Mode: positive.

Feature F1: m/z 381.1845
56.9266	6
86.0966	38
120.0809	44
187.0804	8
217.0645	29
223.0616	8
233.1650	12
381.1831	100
Tentative composition C18H26N3O6+. The selected precursor is its M+1 isotope peak. Elutes at 139 s.

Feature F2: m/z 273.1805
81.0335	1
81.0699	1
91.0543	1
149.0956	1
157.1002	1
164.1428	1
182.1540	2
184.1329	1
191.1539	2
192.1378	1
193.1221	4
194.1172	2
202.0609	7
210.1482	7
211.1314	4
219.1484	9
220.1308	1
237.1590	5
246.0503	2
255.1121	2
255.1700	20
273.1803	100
Ion C13H25N2O4+, likely [M+H]+ of C13H24N2O4; structure open. Elutes at 146 s.
Fragment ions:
- 273.1803: precursor
- 255.1700: C13H23N2O3+ (loss of H2O)
- 237.1590: C13H21N2O2+ (loss of 2 H2O)
- 219.1484: C13H19N2O+ (loss of 3 H2O)
- 210.1482: C12H20NO2+ (loss of CH5NO2)
- 194.1172: C11H16NO2+ (loss of C2H9NO2)
- 193.1221: C12H17O2+ (loss of CH8N2O2)
- 192.1378: C12H18NO+ (loss of CH7NO3)
- 191.1539: C12H19N2+ (loss of CH6O4)
- 184.1329: C10H18NO2+ (loss of C3H7NO2)
- 182.1540: C11H20NO+ (loss of C2H5NO3)
- 164.1428: C11H18N+ (loss of C2H7NO4)
- 157.1002: C12H13+ (loss of CH12N2O4)
- 149.0956: C10H13O+ (loss of C3H12N2O3)
- 91.0543: C7H7+ (loss of C6H18N2O4)
- 81.0699: C6H9+ (loss of C7H16N2O4)
- 81.0335: C5H5O+ (loss of C8H20N2O3)

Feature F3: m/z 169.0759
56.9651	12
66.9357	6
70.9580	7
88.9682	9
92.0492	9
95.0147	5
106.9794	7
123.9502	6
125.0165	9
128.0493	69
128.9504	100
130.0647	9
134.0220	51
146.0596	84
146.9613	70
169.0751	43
Reads as calcium adduct ion (CaC5H13N4+). Elutes at 145 s.

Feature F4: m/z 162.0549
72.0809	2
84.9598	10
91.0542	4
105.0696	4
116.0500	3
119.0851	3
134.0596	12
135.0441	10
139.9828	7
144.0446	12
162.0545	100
Tentative composition C9H8NO2+. Elutes at 125 s.
Fragment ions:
- 162.0545: precursor
- 144.0446: C9H6NO+ (loss of H2O)
- 135.0441: C8H7O2+ (loss of HCN)
- 134.0596: C8H8NO+ (loss of CO)
- 116.0500: C8H6N+ (loss of CH2O2)
- 91.0542: C7H7+ (loss of C2HNO2)
Candidates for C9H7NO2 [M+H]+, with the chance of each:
- quinoline-2,6-diol, Oc1ccc2nc(O)ccc2c1 6%
- Quinoline-4,8-diol, Oc1ccnc2c(O)cccc12 4%
- 2,8-Quinolinediol, O=c1ccc2cccc(O)c2[nH]1 4%
- 2,4-Quinolinediol, Oc1cc(O)c2ccccc2n1 4%
- none of these 82%

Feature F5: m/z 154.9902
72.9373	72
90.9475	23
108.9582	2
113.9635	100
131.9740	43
Reads as inorganic or metal-containing ion. Elutes at 119 s.

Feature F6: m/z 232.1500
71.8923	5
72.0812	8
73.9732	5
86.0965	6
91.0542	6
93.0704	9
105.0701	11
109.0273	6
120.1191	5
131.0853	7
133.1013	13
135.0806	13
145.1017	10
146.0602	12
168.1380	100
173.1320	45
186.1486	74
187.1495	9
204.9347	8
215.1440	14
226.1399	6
Fragments with one fitting formula: 72.0812 C4H10N+. Elutes at 141 s.

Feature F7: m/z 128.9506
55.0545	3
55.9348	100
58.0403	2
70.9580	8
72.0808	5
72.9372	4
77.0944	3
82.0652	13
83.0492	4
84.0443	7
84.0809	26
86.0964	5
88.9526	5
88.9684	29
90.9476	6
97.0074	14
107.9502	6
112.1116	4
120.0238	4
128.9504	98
Reads as inorganic or metal-containing ion. Elutes at 134 s.

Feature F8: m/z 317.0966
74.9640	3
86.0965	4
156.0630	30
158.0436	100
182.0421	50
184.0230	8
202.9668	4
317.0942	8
Ion C11H14N6NaO4+, likely [M+Na]+ of C11H14N6O4; structure open. Elutes at 122 s.
Fragment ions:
- 317.0942: precursor
- 182.0421: C6H9NNaO4+ (loss of C5H5N5)
- 158.0436: C5H5N5Na+ (loss of C6H9NO4)
- 156.0630: C5H11NNaO3+ (loss of C6H3N5O)

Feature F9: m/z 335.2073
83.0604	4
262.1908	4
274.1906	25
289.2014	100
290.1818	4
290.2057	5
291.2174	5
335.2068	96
Losses from the precursor: CH2O2 to 289.2014. Tentative formulas, best first: C17H27N4O3+, score 0.82; C16H31O7+, score 0.16. If right, neutral C17H26N4O3, [M+H]+. Under C17H27N4O3+: main product ions: 291.2174 C16H27N4O+, 289.2014 C16H25N4O+, 274.1906 C16H24N3O+, 262.1908 C15H24N3O+. Elutes at 138 s.

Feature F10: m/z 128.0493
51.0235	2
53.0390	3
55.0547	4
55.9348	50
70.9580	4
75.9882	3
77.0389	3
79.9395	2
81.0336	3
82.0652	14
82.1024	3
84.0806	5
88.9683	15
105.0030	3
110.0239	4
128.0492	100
Ion formula C9H6N+; adduct and structure open. This ion alone may not settle the call. Elutes at 138 s.

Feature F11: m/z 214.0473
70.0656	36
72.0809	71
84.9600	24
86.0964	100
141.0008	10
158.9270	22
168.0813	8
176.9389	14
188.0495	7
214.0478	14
Tentative composition C10H9NNaO3+. This ion alone may not settle the call. Much of the strong signal is not assigned to this ion. Elutes at 138 s.

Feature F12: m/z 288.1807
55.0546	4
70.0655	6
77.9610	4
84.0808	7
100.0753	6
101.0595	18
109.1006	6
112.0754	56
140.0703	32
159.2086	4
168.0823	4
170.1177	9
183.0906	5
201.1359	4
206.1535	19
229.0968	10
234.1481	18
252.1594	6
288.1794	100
Ion C14H26NO5+, likely [M+H]+ of C14H25NO5; structure open. A better scan would help confirm this. Elutes at 123 s.
Fragment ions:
- 288.1794: precursor
- 252.1594: C14H22NO3+ (loss of 2 H2O)
- 234.1481: C14H20NO2+ (loss of 3 H2O)
- 206.1535: C13H20NO+ (loss of CH6O4)
- 170.1177: C9H16NO2+ (loss of C5H10O3)
- 140.0703: C7H10NO2+ (loss of C7H16O3)
- 112.0754: C6H10NO+ (loss of C8H16O4)
- 109.1006: C8H13+ (loss of C6H13NO5)
- 101.0595: C5H9O2+ (loss of C9H17NO3)
- 100.0753: C5H10NO+ (loss of C9H16O4)
- 84.0808: C5H10N+
- 70.0655: C4H8N+
- 55.0546: C4H7+

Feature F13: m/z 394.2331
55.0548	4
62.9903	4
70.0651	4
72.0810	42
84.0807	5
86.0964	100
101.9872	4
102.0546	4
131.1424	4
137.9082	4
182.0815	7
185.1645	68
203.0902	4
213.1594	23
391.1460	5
Tentatively Leu-Val-Tyr, CC(C)CC(N)C(=O)NC(C(=O)NC(Cc1ccc(O)cc1)C(=O)O)C(C)C or a related isomer (C20H31N3O5, [M+H]+). Elutes at 142 s.
Fragment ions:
- 213.1594: C11H21N2O2+ (loss of C9H11NO3)
- 185.1645: C10H21N2O+
- 182.0815: C9H12NO3+
- 86.0964: C5H12N+
- 84.0807: C5H10N+
- 72.0810: C4H10N+
- 70.0651: C4H8N+
Candidates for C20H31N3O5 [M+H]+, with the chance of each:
- Leu-Val-Tyr, CC(C)CC(N)C(=O)NC(C(=O)NC(Cc1ccc(O)cc1)C(=O)O)C(C)C 41%
- Ile-Val-Tyr, CCC(C)C(N)C(=O)NC(C(=O)NC(Cc1ccc(O)cc1)C(=O)O)C(C)C 12%
- none of these 47%

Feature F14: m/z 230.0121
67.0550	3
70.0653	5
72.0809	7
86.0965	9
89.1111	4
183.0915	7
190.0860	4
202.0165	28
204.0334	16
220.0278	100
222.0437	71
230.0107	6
Losses from the precursor: CO to 202.0165. Elutes at 143 s.

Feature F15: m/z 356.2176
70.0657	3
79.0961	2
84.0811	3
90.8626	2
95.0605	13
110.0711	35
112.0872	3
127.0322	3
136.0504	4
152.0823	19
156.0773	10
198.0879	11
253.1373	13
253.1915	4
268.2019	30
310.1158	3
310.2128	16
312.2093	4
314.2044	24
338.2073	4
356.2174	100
Likely N(alpha)-acetyl-N(tele)-(1,4-dihydroxynonan-3-yl)-histidine, CCCCCC(O)C(CCO)n1cnc(CC(NC(C)=O)C(=O)O)c1 (C17H29N3O5, [M+H]+). Class: Carboxylic acids and derivatives. Elutes at 142 s.
Fragment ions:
- 356.2174: precursor
- 338.2073: C17H28N3O4+ (loss of H2O)
- 310.2128: C16H28N3O3+ (loss of CH2O2)
- 268.2019: C14H26N3O2+ (loss of C3H4O3)
- 253.1915: C14H25N2O2+ (loss of C3H5NO3)
- 198.0879: C8H12N3O3+ from *n1cnc(CC(NC(C)=O)C(=O)O)c1
- 156.0773: C6H10N3O2+
- 152.0823: C7H10N3O+
- 136.0504: C6H6N3O+
- 112.0872: C5H10N3+
- 110.0711: C5H8N3+ histidine immonium
- 95.0605: C5H7N2+
- 84.0811: C5H10N+
- 70.0657: C4H8N+
Candidates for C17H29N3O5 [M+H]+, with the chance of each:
- N(alpha)-acetyl-N(tele)-(1,4-dihydroxynonan-3-yl)-histidine, CCCCCC(O)C(CCO)n1cnc(CC(NC(C)=O)C(=O)O)c1 75%
- none of these 25%

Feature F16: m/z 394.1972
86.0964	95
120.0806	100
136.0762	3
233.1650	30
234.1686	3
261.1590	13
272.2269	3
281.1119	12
Tentatively Ile-Phe-Asp, CCC(C)C(N)C(=O)NC(Cc1ccccc1)C(=O)NC(CC(=O)O)C(=O)O or a related isomer (C19H27N3O6, [M+H]+). Class: Carboxylic acids and derivatives. Elutes at 132 s.
Fragment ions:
- 281.1119: C13H17N2O5+ (loss of C6H11NO)
- 261.1590: C15H21N2O2+ (loss of C4H7NO4)
- 233.1650: C14H21N2O+ (loss of C5H7NO5)
- 120.0806: C8H10N+
- 86.0964: C5H12N+
Candidates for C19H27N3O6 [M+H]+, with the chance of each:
- Ile-Phe-Asp, CCC(C)C(N)C(=O)NC(Cc1ccccc1)C(=O)NC(CC(=O)O)C(=O)O 51%
- Leu-Phe-Asp, CC(C)CC(N)C(=O)NC(Cc1ccccc1)C(=O)NC(CC(=O)O)C(=O)O 9%
- none of these 40%

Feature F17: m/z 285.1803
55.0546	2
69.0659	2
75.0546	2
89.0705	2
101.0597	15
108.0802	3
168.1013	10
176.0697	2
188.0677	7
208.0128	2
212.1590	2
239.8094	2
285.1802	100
Tentative composition C14H25N2O4+. This ion alone may not settle the call. Elutes at 139 s.
Fragment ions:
- 285.1802: precursor
- 168.1013: C9H14NO2+ (loss of C5H11NO2)
- 108.0802: C7H10N+ (loss of C7H15NO4)
- 101.0597: C5H9O2+ (loss of C9H16N2O2)
- 89.0705: C3H9N2O+ (loss of C11H16O3)
- 75.0546: C2H7N2O+
- 55.0546: C4H7+

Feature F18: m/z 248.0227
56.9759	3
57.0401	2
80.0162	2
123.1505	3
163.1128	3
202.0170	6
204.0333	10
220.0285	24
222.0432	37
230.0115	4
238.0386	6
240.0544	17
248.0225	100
Reads as calcium adduct ion (CaC10H10NO4+). Elutes at 143 s.

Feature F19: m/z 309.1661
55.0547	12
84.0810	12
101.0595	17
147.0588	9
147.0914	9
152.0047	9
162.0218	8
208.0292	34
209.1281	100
Fragments with one fitting formula: 101.0595 C5H9O2+, 84.0810 C5H10N+, 55.0547 C4H7+. Elutes at 141 s.

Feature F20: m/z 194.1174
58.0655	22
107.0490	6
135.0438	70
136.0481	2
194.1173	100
Ion C11H16NO2+, likely [M]+ of C11H16NO2; structure open. Elutes at 125 s.
Fragment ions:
- 194.1173: precursor
- 135.0438: C8H7O2+ (loss of C3H9N)
- 107.0490: C7H7O+ (loss of C4H9NO)
- 58.0655: C3H8N+ (loss of C8H8O2)
Candidates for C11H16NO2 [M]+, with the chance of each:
- (4-carboxyphenyl)methyl-trimethylazanium, C[N+](C)(C)Cc1ccc(C(=O)O)cc1 50%
- (3-carboxyphenyl)methyl-trimethylazanium, C[N+](C)(C)Cc1cccc(C(=O)O)c1 6%
- none of these 44%

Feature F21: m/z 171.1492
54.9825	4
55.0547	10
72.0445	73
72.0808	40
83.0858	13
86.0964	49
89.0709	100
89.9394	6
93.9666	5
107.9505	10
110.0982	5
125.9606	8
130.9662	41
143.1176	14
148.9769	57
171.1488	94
[M+H]+ of C9H18N2O; best candidate, uncertain: 3-Cyclohexyl-1,1-dimethylurea, CN(C)C(=O)NC1CCCCC1. Elutes at 127 s.
Fragment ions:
- 171.1488: precursor
- 143.1176: C7H15N2O+ (loss of C2H4)
- 89.0709: C3H9N2O+ (loss of C6H10)
- 86.0964: C5H12N+ (loss of C4H7NO)
- 83.0858: C6H11+ (loss of C3H8N2O)
- 72.0808: C4H10N+ (loss of C5H9NO)
- 72.0445: C3H6NO+ (loss of C6H13N)
- 55.0547: C4H7+ (loss of C5H12N2O)
Candidates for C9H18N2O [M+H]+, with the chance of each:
- 3-Cyclohexyl-1,1-dimethylurea, CN(C)C(=O)NC1CCCCC1 57%
- none of these 43%

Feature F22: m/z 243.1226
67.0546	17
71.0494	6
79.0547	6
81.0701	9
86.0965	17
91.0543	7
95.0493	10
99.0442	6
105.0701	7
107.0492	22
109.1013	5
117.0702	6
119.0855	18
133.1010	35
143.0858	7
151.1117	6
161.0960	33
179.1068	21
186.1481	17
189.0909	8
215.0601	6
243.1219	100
Losses from the precursor: 3 H2O to 189.0909, CH2O2 + H2O to 179.1068, C6H10O5 to 81.0701. Fragments with one fitting formula: 151.1117 C10H15O+, 133.1010 C10H13+, 119.0855 C9H11+, 109.1013 C8H13+, 107.0492 C7H7O+, 105.0701 C8H9+, 99.0442 C5H7O2+, 95.0493 C6H7O+, 91.0543 C7H7+, 86.0965 C5H12N+, 81.0701 C6H9+, 79.0547 C6H7+, 71.0494 C4H7O+, 67.0546 C5H7+. Elutes at 144 s.

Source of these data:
Organism: Mus musculus
MS platform: Q Exactive
Strain: C57BL/6N
Material: stool
Sleep: ad libitum
Treatment: BBS (control)
Latitude and longitude as deposited: 42.06 N, 87.67 W
Extract: methanol-water (1:1)
Method: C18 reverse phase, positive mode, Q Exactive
Time: necropsy
Study: ONR Primary - Stool
Tags: sleep, GNPS, ONR, Stool, Metabolomics
